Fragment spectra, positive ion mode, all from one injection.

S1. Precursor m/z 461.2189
#1 (165.165 | 67) (C12H21+)
#2 (173.059 | 46) (C11H9O2+)
#3 (198.098 | 71)
#4 (199.021 | 61) (C8H7O6+)
#5 (207.122 | 61) (C9H19O5+)
#6 (215.105 | 300) (C14H15O2+)
#7 (225.133 | 130) (C9H21O6+)
#8 (235.024 | 59) (C11H7O6+)
#9 (243.145 | 71)
#10 (249.163 | 67) (C19H21+)
#11 (267.174 | 210) (C19H23O+)
#12 (268.185 | 73)
#13 (284.818 | 44)
#14 (285.183 | 999) (C19H25O2+)
#15 (286.181 | 199)
#16 (286.269 | 80)
#17 (286.326 | 59)
#18 (287.203 | 115)
#19 (298.095 | 76)
#20 (306.261 | 69)
#21 (320.968 | 50)
#22 (347.907 | 84)
#23 (351.098 | 65)
#24 (373.036 | 57)
#25 (391.140 | 65) (C20H23O8+)
#26 (418.960 | 55)
#27 (429.243 | 69)
#28 (434.892 | 52)
Interpretation: Ion formula probably C25H33O8+. Confidence 0.53. It comes off at 217 s.

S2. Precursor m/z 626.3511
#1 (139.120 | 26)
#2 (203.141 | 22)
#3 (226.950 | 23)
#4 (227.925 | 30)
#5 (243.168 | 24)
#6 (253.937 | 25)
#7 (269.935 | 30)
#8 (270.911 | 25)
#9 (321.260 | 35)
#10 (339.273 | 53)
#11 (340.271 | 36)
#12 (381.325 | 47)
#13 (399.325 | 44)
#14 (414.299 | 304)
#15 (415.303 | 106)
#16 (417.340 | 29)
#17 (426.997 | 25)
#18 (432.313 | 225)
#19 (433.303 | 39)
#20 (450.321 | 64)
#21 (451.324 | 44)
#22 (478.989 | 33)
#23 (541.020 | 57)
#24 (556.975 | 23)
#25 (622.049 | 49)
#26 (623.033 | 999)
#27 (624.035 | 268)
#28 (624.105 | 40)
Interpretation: Ion formula probably C32H52NO11+. Some main peaks are unassigned, so the spectrum may be mixed. It comes off at 204 s.

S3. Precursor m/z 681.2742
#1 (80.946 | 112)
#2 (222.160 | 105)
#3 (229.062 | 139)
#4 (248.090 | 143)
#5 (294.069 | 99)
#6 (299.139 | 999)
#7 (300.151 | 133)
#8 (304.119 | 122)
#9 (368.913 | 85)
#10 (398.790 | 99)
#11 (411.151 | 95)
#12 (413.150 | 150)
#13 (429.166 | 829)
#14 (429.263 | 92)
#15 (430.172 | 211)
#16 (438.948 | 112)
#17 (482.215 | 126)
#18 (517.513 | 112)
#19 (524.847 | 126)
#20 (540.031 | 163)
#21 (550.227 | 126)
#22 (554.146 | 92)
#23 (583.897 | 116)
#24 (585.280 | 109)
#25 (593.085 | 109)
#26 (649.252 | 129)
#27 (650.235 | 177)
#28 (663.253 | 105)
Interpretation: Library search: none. No formula scored well. It comes off at 211 s.

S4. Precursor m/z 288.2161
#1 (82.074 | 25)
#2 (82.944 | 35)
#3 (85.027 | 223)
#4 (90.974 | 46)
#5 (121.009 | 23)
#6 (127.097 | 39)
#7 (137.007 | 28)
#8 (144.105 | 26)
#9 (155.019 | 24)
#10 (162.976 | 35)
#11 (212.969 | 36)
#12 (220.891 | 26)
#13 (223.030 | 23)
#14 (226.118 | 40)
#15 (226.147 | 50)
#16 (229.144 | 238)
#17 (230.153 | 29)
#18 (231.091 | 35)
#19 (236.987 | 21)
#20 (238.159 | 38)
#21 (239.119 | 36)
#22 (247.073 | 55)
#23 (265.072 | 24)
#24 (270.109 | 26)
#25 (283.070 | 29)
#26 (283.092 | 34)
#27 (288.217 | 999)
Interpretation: Ion formula probably C15H30NO4+. It comes off at 187 s.

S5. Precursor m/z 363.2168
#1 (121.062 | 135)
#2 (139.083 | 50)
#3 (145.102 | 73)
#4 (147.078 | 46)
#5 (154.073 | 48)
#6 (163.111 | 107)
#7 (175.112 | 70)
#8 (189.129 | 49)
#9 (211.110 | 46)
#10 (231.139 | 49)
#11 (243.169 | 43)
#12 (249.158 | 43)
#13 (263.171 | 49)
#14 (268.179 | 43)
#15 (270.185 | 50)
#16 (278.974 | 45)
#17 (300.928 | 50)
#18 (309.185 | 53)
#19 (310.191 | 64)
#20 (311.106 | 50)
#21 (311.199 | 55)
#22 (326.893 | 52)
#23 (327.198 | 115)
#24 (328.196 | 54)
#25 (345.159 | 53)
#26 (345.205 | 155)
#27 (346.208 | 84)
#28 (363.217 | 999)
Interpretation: Likely formula C21H30O5 ([M+H]+, ion C21H31O5+). It comes off at 188 s.

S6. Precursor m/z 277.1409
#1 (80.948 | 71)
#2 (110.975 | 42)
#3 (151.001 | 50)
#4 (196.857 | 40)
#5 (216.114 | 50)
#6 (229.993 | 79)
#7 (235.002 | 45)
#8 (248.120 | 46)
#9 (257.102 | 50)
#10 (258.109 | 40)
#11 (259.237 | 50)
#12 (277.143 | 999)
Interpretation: Ion formula probably C16H21O4+. This scan alone may not settle the call. It comes off at 218 s.

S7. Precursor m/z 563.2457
#1 (82.942 | 58)
#2 (136.917 | 54)
#3 (162.093 | 82)
#4 (173.135 | 50)
#5 (175.112 | 69) (C12H15O+)
#6 (222.884 | 71)
#7 (309.255 | 67)
#8 (333.141 | 82) (C11H25O11+)
#9 (348.227 | 52)
#10 (368.912 | 76)
#11 (369.209 | 67) (C16H33O9+)
#12 (373.271 | 136)
#13 (387.213 | 999) (C21H32NaO5+)
#14 (388.223 | 272)
#15 (389.230 | 89)
#16 (402.834 | 54)
#17 (407.046 | 65)
#18 (412.194 | 54)
#19 (439.174 | 58) (C25H27O7+)
#20 (446.910 | 67)
#21 (456.484 | 97)
#22 (486.200 | 65)
#23 (505.883 | 52)
#24 (524.666 | 89)
#25 (529.201 | 56)
#26 (532.242 | 56)
#27 (560.249 | 69)
#28 (563.240 | 166) (precursor)
Interpretation: Ion formula probably C27H40NaO11+. Confidence 0.57. It comes off at 210 s.

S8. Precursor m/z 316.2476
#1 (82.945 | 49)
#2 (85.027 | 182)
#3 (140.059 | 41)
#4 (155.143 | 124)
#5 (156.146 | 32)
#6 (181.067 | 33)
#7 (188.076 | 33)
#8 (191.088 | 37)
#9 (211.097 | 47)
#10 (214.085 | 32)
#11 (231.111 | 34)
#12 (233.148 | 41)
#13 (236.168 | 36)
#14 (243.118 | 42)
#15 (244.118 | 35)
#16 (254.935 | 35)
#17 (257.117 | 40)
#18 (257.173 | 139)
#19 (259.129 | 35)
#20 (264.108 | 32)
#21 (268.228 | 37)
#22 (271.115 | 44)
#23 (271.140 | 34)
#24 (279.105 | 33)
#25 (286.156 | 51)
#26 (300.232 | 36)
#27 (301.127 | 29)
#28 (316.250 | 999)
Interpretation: Ion formula probably C17H34NO4+. It comes off at 210 s.

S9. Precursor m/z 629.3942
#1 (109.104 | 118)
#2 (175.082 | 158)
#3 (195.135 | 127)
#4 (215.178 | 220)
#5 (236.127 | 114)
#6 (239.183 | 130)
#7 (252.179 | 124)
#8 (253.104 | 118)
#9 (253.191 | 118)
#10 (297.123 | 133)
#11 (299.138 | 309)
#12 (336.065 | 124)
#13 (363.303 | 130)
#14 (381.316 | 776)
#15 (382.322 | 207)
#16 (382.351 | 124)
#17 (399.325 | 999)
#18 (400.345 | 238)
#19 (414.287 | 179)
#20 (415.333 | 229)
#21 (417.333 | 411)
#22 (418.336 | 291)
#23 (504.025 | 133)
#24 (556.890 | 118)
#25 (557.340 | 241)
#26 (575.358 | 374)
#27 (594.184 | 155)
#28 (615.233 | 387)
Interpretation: Ion formula probably C33H57O11+. This scan alone may not settle the call. Some main peaks are unassigned, so the spectrum may be mixed. It comes off at 208 s.

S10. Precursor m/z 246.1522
#1 (84.086 | 39)
#2 (97.098 | 31)
#3 (105.063 | 58)
#4 (119.083 | 32)
#5 (123.116 | 39) (C9H15+)
#6 (124.083 | 73)
#7 (142.159 | 109) (C9H20N+)
#8 (143.162 | 65)
#9 (175.995 | 53)
#10 (183.111 | 44)
#11 (183.132 | 45)
#12 (200.151 | 60)
#13 (222.028 | 44)
#14 (226.214 | 31)
#15 (227.223 | 39)
#16 (229.126 | 414) (C12H21O2S+)
#17 (230.121 | 59) (C11H20NO2S+)
#18 (231.124 | 36)
#19 (231.750 | 56)
#20 (237.084 | 38)
#21 (246.153 | 999) (precursor)
Interpretation: Tentatively 2-octyl-1,3-thiazolidine-4-carboxylic acid, CCCCCCCCC1NC(C(=O)O)CS1 (C12H23NO2S, [M+H]+). Likely class: Carboxylic acids and derivatives. This scan alone may not settle the call. Confidence 0.61. It comes off at 203 s.
Chance of each structure for C12H23NO2S [M+H]+: 2-octyl-1,3-thiazolidine-4-carboxylic acid, CCCCCCCCC1NC(C(=O)O)CS1 (0.61) | 2-heptyl-2-methyl-1,3-thiazolidine-4-carboxylic acid, CCCCCCCC1(C)NC(C(=O)O)CS1 (0.03) | something else (0.36)

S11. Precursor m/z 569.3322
#1 (123.120 | 75)
#2 (141.015 | 83)
#3 (147.120 | 192)
#4 (150.972 | 83)
#5 (213.164 | 83) (C16H21+)
#6 (255.217 | 85)
#7 (267.134 | 91) (C18H19O2+)
#8 (291.126 | 80)
#9 (293.040 | 88)
#10 (352.938 | 83)
#11 (357.280 | 999) (C24H37O2+)
#12 (358.281 | 272)
#13 (375.098 | 88)
#14 (375.292 | 208)
#15 (380.100 | 77)
#16 (381.083 | 72)
#17 (391.143 | 80)
#18 (393.216 | 152)
#19 (396.837 | 93)
#20 (425.194 | 83)
#21 (442.987 | 83)
#22 (445.213 | 93)
#23 (497.002 | 85)
#24 (499.766 | 136)
#25 (511.111 | 91)
#26 (512.715 | 80)
#27 (530.758 | 83)
#28 (541.113 | 83)
Interpretation: Ion formula probably C30H49O10+. Confidence 0.77. It comes off at 219 s.

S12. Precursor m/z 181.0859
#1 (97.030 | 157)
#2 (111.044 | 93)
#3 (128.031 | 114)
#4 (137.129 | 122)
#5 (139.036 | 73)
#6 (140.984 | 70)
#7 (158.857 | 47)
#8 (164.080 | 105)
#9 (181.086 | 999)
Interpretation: Ion formula probably C10H13O3+. It comes off at 206 s.

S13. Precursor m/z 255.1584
#1 (109.032 | 91)
#2 (109.102 | 67) (C8H13+)
#3 (127.076 | 50) (C7H11O2+)
#4 (133.103 | 63)
#5 (134.941 | 58)
#6 (137.004 | 80)
#7 (137.091 | 63)
#8 (151.148 | 132) (C11H19+)
#9 (175.148 | 67)
#10 (195.107 | 50)
#11 (195.137 | 999) (C12H19O2+)
#12 (196.015 | 91)
#13 (214.864 | 39)
#14 (226.153 | 50)
#15 (230.958 | 60)
#16 (237.142 | 58)
#17 (238.155 | 54)
#18 (255.157 | 185) (precursor)
Interpretation: Composition C12H24NaO4+; not identified further. This scan alone may not settle the call. Confidence 0.91. It comes off at 219 s.

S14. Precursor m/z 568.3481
#1 (134.999 | 110)
#2 (141.020 | 153)
#3 (161.149 | 118)
#4 (189.053 | 91) (C11H9O3+)
#5 (220.171 | 104)
#6 (235.968 | 110)
#7 (238.043 | 104)
#8 (244.901 | 118)
#9 (258.183 | 102) (C17H24NO+)
#10 (268.968 | 94)
#11 (277.148 | 104)
#12 (322.263 | 107)
#13 (339.268 | 137) (C24H35O+)
#14 (353.263 | 110)
#15 (356.293 | 999) (C24H38NO+)
#16 (357.139 | 110)
#17 (357.277 | 391) (C24H37O2+)
#18 (374.299 | 380)
#19 (386.183 | 94) (C18H28NO8+)
#20 (390.276 | 139) (C27H36NO+)
#21 (392.312 | 220) (C24H42NO3+)
#22 (410.131 | 131)
#23 (471.282 | 131)
#24 (533.349 | 131)
#25 (548.300 | 96)
#26 (550.363 | 193)
#27 (553.233 | 96)
#28 (568.351 | 131) (precursor)
Interpretation: Ion formula probably C30H50NO9+. Confidence 0.53. It comes off at 207 s.

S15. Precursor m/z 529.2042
#1 (96.091 | 70)
#2 (191.177 | 56)
#3 (195.941 | 64)
#4 (250.180 | 114)
#5 (253.016 | 54)
#6 (264.120 | 86)
#7 (307.166 | 174)
#8 (310.180 | 62)
#9 (317.247 | 76)
#10 (325.819 | 68)
#11 (339.143 | 62)
#12 (349.260 | 66)
#13 (353.168 | 248) (C20H26NaO4+)
#14 (353.245 | 66)
#15 (354.174 | 102)
#16 (357.275 | 64)
#17 (371.183 | 170)
#18 (372.187 | 68)
#19 (373.979 | 62)
#20 (377.020 | 64)
#21 (408.959 | 54)
#22 (419.130 | 64)
#23 (438.962 | 58)
#24 (448.291 | 66)
#25 (472.761 | 64)
#26 (481.192 | 72)
#27 (483.201 | 56) (C25H32NaO8+)
#28 (529.205 | 999) (precursor)
Interpretation: Ion formula probably C26H34NaO10+. Confidence 0.84. It comes off at 217 s.

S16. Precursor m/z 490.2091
#1 (112.074 | 79) (C6H10NO+)
#2 (153.108 | 84)
#3 (169.071 | 142) (C5H13O6+)
#4 (170.067 | 100)
#5 (174.088 | 76)
#6 (187.075 | 58) (C12H11O2+)
#7 (218.913 | 89)
#8 (224.974 | 50)
#9 (229.086 | 522) (C14H13O3+)
#10 (230.091 | 47)
#11 (254.831 | 81)
#12 (286.134 | 102)
#13 (313.246 | 42)
#14 (314.173 | 999) (C19H24NO3+)
#15 (315.082 | 81) (C17H15O6+)
#16 (315.175 | 372)
#17 (328.049 | 113)
#18 (341.226 | 68)
#19 (353.158 | 71) (C18H25O7+)
#20 (382.669 | 81)
#21 (399.957 | 129)
#22 (428.938 | 63)
#23 (437.313 | 94)
#24 (442.681 | 107)
#25 (447.992 | 73)
#26 (487.241 | 47)
#27 (490.203 | 199) (precursor)
Interpretation: Likely formula C25H31NO9 ([M+H]+, ion C25H32NO9+). This scan alone may not settle the call. Confidence 0.80. It comes off at 194 s.

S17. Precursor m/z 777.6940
#1 (142.944 | 68)
#2 (143.015 | 68)
#3 (233.134 | 62)
#4 (271.208 | 60)
#5 (323.960 | 155)
#6 (326.854 | 90)
#7 (327.689 | 84)
#8 (348.921 | 70)
#9 (354.772 | 78)
#10 (398.975 | 90)
#11 (604.784 | 249)
#12 (626.339 | 64)
#13 (633.748 | 88)
#14 (650.787 | 80)
#15 (661.221 | 62)
#16 (663.402 | 68)
#17 (663.538 | 70)
#18 (666.621 | 112)
#19 (695.345 | 70)
#20 (696.334 | 112)
#21 (718.643 | 126)
#22 (731.687 | 999) (C46H92NaO4+)
#23 (732.685 | 155)
#24 (735.380 | 76)
#25 (737.420 | 78)
#26 (756.284 | 68)
#27 (766.873 | 62)
#28 (777.687 | 373) (precursor)
Interpretation: Ion formula probably C47H94NaO6+. This scan alone may not settle the call. Confidence 0.89. It comes off at 202 s.

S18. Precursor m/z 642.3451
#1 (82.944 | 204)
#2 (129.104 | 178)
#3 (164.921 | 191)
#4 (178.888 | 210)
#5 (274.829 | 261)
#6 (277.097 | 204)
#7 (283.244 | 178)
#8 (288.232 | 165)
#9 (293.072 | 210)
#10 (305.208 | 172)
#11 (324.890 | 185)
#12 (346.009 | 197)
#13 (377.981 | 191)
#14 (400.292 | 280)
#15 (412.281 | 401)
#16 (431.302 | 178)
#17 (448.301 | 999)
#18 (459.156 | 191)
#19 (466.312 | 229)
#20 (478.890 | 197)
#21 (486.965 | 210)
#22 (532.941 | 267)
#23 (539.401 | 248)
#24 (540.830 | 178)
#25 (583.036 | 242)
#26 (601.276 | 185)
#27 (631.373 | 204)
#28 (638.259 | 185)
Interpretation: Ion formula probably C32H52NO12+. This scan alone may not settle the call. Some main peaks are unassigned, so the spectrum may be mixed. It comes off at 191 s.

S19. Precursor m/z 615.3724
#1 (97.102 | 107) (C7H13+)
#2 (129.090 | 87) (C7H13O2+)
#3 (147.115 | 104) (C11H15+)
#4 (164.919 | 161)
#5 (185.918 | 96)
#6 (187.075 | 87) (C12H11O2+)
#7 (187.149 | 99) (C14H19+)
#8 (212.911 | 96)
#9 (259.205 | 116) (C18H27O+)
#10 (265.922 | 104)
#11 (271.204 | 133) (C19H27O+)
#12 (272.941 | 87)
#13 (285.113 | 135) (C17H17O4+)
#14 (297.128 | 96) (C22H17O+)
#15 (299.145 | 192)
#16 (367.274 | 110)
#17 (369.303 | 119)
#18 (385.308 | 999) (C26H41O2+)
#19 (386.307 | 293)
#20 (403.312 | 229)
#21 (440.329 | 113)
#22 (478.192 | 231)
#23 (525.306 | 130) (C28H45O9+)
#24 (537.013 | 90)
#25 (580.369 | 93)
#26 (582.250 | 119)
#27 (584.267 | 296)
#28 (595.299 | 96)
Interpretation: Ion formula probably C32H55O11+. Confidence 0.53. It comes off at 202 s.

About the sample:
Organism: Homo sapiens
Mass spectrometer: maXis
Data set: DrugMetabolism
MassIVE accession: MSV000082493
